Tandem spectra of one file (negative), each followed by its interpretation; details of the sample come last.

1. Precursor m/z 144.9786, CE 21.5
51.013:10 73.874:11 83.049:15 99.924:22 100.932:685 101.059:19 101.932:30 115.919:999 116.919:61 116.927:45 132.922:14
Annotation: Likely inorganic or metal-containing ion. Estimated probability 0.80. The spectrum may be mixed. Retention time: 18.1 min.

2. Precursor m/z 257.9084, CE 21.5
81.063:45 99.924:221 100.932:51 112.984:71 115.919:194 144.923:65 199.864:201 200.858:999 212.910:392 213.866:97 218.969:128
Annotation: Likely inorganic or metal-containing ion. Estimated probability 0.80. Retention time: 18.1 min.

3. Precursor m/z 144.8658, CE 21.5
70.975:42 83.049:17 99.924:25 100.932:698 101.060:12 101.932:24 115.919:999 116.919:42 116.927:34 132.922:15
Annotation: Likely inorganic or metal-containing ion. Estimated probability 0.80. The spectrum may be mixed. Retention time: 18.2 min.

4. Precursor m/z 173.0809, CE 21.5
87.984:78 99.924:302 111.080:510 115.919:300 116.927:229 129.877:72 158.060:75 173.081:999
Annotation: Likely inorganic or metal-containing ion. This scan alone may not settle the call. Estimated probability 0.78. Retention time: 18.3 min.

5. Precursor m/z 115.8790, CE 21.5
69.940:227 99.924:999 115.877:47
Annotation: Likely inorganic or metal-containing ion. This scan alone may not settle the call. Estimated probability 0.78. The spectrum may be mixed. Retention time: 18.6 min.

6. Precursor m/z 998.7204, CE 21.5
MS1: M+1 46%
79.085:21 108.954:22 110.966:25 110.973:47 229.064:24[C10H14O4P-] 277.217:235[C18H29O2-] 279.233:420[C18H31O2-] 998.721:999[precursor]
Annotation: Ion C59H101NO9P-, likely [M-H]- of C59H102NO9P; structure open. Likely class: Glycerophospholipids. Estimated probability 0.97. Retention time: 18.7 min.
Structure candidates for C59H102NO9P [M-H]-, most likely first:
- CCC=CCC=CCC=CCCCCCCCC(=O)OC(COC(=O)CCCCCCCC=CCC=CCCCCC)COP(=O)(O)OCCNC(=O)CCCCCCCC=CCC=CCCCCC: 30%
- not listed: 70%

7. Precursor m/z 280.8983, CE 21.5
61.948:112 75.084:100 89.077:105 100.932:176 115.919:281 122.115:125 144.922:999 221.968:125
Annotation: Likely inorganic or metal-containing ion. This scan alone may not settle the call. Estimated probability 0.78. Retention time: 19.1 min.

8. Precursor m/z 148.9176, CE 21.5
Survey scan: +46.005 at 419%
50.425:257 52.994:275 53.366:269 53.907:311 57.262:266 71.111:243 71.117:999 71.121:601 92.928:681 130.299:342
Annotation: Likely inorganic or metal-containing ion. This scan alone may not settle the call. Estimated probability 0.78. Retention time: 19.1 min.

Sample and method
Organism or sample type: Solanum lycopersicum
Instrument: Thermo Q Exactive Plus Orbitrap
Strain: Moneymaker
Method: C30 reversed phase, negative mode
Treatment: hypoxia (48 h waterlogging)
Extract: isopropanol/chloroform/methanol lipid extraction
Material: roots
Sample: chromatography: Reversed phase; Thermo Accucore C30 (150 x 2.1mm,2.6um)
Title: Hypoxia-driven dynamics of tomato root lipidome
